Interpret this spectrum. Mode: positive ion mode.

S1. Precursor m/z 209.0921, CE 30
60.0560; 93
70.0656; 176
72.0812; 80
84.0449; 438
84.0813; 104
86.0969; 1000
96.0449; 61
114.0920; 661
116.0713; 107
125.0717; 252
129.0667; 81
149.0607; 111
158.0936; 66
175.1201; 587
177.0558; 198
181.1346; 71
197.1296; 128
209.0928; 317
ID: Best ion formula, uncertain: C10H13N2O3+. A better scan would help confirm this.

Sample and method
Instrument: Thermo Orbitrap Exploris 480
Clinical group: healthy control
Material: feces
Extract: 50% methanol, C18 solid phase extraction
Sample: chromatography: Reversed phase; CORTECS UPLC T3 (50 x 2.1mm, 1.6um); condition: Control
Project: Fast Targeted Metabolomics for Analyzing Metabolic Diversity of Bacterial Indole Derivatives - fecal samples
